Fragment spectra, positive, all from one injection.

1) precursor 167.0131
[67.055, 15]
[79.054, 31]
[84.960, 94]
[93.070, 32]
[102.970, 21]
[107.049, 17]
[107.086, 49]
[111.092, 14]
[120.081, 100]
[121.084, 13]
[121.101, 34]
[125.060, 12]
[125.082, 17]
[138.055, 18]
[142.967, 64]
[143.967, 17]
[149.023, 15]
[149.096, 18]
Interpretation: Reads as calcium adduct ion (CaC5H7N2O2+). A better scan would help confirm this. Confidence 0.84. RT 539 s.

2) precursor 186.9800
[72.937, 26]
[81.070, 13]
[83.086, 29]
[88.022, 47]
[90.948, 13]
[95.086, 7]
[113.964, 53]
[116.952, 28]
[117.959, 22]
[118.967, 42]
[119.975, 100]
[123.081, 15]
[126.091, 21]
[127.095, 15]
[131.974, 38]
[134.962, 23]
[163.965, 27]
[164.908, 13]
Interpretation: Likely inorganic or metal-containing ion. A better scan would help confirm this. Confidence 0.69. RT 530 s.

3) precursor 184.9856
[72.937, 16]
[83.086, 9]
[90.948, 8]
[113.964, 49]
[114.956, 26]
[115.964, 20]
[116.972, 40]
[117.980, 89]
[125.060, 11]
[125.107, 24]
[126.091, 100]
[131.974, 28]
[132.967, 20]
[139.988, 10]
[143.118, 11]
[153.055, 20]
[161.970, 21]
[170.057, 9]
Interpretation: Likely inorganic or metal-containing ion. Confidence 0.80. RT 534 s.

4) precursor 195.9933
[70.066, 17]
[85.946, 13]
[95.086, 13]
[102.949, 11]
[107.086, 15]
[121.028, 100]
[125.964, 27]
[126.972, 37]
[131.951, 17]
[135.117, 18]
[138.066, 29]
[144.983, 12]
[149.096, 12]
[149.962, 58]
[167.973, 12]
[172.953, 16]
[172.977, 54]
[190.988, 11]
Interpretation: Likely inorganic or metal-containing ion. A better scan would help confirm this. Confidence 0.78. RT 529 s.

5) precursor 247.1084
[57.071, 5] = C4H9+
[84.045, 66] = C4H6NO+
[91.054, 100] = C7H7+
[95.086, 7] = C7H11+
[102.055, 9] = C4H8NO2+
[129.066, 80] = C5H9N2O2+
[130.050, 5] = C5H8NO3+
[130.065, 5] = C9H8N+
[136.076, 67] = C8H10NO+
[159.807, 4]
Interpretation: Composition C13H15N2O3+; not identified further. Confidence 0.92. RT 536 s.
Ranked candidates: 0.30 Phenylacetylglutamine, NC(=O)CCC(NC(=O)Cc1ccccc1)C(=O)O as [M+H-H2O]+; 0.22 Antineoplaston A10, O=C1CCC(NC(=O)Cc2ccccc2)C(=O)N1 as [M+H]+; 0.48 something else

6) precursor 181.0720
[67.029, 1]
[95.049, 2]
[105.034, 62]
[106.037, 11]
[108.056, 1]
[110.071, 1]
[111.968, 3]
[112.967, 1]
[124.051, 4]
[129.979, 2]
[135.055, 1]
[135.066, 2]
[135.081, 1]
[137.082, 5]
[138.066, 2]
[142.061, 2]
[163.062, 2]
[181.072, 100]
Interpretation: Composition C7H9N4O2+; not identified further. RT 532 s.

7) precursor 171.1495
[55.055, 37] = C4H7+
[69.070, 16] = C5H9+
[72.045, 50] = C3H6NO+
[72.081, 8] = C4H10N+
[79.054, 9] = C6H7+
[81.070, 10] = C6H9+
[83.049, 8] = C5H7O+
[83.086, 38] = C6H11+
[89.071, 76] = C3H9N2O+
[93.070, 8] = C7H9+
[97.101, 25] = C7H13+
[107.086, 9] = C8H11+
[111.044, 8]
[125.060, 8]
[125.096, 9] = C8H13O+
[126.091, 12] = C7H12NO+
[148.977, 29]
[171.149, 100] = precursor
Interpretation: Likely formula C9H18N2O ([M+H]+, ion C9H19N2O+). Confidence 0.86. RT 539 s.

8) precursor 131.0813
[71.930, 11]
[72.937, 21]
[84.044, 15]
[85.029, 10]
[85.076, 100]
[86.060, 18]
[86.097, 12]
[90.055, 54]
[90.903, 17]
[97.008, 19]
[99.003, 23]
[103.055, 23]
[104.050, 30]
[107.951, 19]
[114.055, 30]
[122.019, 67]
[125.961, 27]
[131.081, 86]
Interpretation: Composition C5H11N2O2+; not identified further. RT 537 s.

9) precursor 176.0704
[55.935, 2]
[82.052, 8]
[85.076, 2]
[88.039, 3]
[90.055, 3]
[95.060, 3]
[118.086, 3]
[122.019, 11]
[125.002, 2]
[130.065, 100] = C9H8N+
[131.068, 3]
[131.082, 2]
[133.065, 3]
[134.045, 3]
[135.079, 3]
[148.075, 3]
[149.023, 3]
[176.071, 14] = precursor
Interpretation: Likely formula C10H9NO2 ([M+H]+, ion C10H10NO2+). A better scan would help confirm this. Confidence 0.93. RT 538 s.
Ranked candidates for C10H9NO2 [M+H]+: 0.44 Indole-3-acetic acid, O=C(O)Cc1c[nH]c2ccccc12; 0.56 something else

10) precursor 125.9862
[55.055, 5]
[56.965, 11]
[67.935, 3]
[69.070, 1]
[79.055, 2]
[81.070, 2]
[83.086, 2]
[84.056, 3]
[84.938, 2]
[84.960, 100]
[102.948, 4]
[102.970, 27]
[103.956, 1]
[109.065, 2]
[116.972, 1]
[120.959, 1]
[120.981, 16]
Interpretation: Reads as calcium adduct ion (CaC3H4NO2+). Confidence 0.65. RT 537 s.

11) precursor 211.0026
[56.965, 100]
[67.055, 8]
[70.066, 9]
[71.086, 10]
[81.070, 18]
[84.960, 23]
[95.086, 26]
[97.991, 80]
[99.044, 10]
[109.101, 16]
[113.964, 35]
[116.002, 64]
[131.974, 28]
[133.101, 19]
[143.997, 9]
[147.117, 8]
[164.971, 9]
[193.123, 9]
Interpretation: No confident formula. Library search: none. RT 540 s.

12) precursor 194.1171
[58.066, 17] = C3H8N+
[91.054, 7] = C7H7+
[93.070, 6] = C7H9+
[95.085, 7] = C7H11+
[100.024, 8]
[107.049, 8] = C7H7O+
[107.085, 20] = C8H11+
[119.049, 9] = C8H7O+
[133.101, 15] = C10H13+
[135.044, 49] = C8H7O2+
[135.080, 6] = C9H11O+
[135.117, 8] = C10H15+
[138.066, 7]
[149.059, 9] = C9H9O2+
[170.914, 7]
[177.055, 7]
[188.924, 49]
[194.117, 100] = precursor
Interpretation: Likely formula C11H15NO2 ([M+H]+, ion C11H16NO2+). Confidence 0.77. RT 530 s.

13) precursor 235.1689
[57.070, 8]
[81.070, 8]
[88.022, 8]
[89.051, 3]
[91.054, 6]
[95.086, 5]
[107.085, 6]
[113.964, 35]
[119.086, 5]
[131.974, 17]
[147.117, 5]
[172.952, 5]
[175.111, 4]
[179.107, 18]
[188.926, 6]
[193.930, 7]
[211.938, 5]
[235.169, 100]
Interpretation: Composition C15H23O2+; not identified further. A better scan would help confirm this. RT 540 s.

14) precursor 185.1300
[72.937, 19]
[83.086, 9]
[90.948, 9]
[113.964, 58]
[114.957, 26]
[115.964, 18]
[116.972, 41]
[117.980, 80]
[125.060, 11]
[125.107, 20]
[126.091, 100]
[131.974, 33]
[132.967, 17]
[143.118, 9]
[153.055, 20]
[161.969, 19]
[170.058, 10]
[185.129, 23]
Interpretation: Likely formula C9H16N2O2 ([M+H]+, ion C9H17N2O2+). Some main peaks are unassigned, so the spectrum may be mixed. RT 533 s.

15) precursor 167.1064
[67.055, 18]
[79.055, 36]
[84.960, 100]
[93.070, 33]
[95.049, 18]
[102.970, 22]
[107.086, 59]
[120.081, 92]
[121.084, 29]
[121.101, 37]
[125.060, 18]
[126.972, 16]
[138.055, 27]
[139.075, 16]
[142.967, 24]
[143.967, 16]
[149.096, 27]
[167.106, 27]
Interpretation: Precursor loses H2O to 149.096, C3H6 to 125.060, CH2O2 to 121.101, C2H4O2 to 107.086. Small ions: 149.096 C10H13O+, 121.101 C9H13+, 120.081 C8H10N+, 107.086 C8H11+, 95.049 C6H7O+, 93.070 C7H9+, 79.055 C6H7+, 67.055 C5H7+. Often a marker: 120.081 (phenylalanine immonium); isomers are possible. No confident formula. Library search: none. RT 534 s.

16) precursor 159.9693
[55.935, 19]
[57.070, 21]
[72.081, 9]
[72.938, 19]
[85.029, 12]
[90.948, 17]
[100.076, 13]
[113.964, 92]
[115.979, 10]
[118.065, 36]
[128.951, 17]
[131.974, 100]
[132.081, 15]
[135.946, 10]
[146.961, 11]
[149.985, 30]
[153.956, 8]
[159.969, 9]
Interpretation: Likely inorganic or metal-containing ion. Confidence 0.80. RT 530 s.

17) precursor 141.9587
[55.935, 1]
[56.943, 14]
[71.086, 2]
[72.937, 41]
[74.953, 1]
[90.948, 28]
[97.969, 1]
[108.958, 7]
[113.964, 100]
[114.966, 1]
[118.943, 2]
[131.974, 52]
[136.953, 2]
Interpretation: Likely inorganic or metal-containing ion. Confidence 0.80. RT 537 s.

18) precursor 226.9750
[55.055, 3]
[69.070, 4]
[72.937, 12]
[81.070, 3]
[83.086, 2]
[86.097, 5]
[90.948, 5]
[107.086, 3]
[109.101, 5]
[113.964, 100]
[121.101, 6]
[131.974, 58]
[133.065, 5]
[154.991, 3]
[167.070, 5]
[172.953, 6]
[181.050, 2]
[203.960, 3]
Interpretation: Reads as iron adduct ion (FeC6H7N2O4+). Confidence 0.51. RT 534 s.

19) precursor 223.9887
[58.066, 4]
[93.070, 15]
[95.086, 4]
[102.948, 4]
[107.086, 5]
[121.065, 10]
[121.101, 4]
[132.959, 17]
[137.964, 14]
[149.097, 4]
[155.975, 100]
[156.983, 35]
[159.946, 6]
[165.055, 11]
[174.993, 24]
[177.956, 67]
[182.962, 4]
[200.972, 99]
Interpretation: Likely inorganic or metal-containing ion. Confidence 0.80. RT 535 s.

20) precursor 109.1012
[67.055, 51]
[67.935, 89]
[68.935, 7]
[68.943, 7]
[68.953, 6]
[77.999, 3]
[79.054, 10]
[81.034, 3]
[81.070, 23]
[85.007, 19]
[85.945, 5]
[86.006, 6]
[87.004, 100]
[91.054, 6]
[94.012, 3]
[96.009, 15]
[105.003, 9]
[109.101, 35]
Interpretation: Composition C8H13+; not identified further. Possibly formed in the source. Some main peaks are unassigned, so the spectrum may be mixed. RT 537 s.

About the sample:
Species: Homo sapiens
Mass spectrometer: Q Exactive
Preparation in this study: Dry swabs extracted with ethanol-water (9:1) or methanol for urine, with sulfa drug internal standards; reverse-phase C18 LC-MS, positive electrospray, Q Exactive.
This injection: extract: methanol; clinical group: healthy; method: C18 positive ESI, Q Exactive; material: urine
Dataset: Amerindians UrbanizationGradient
Keywords: feces, urine, skin, urban
Repository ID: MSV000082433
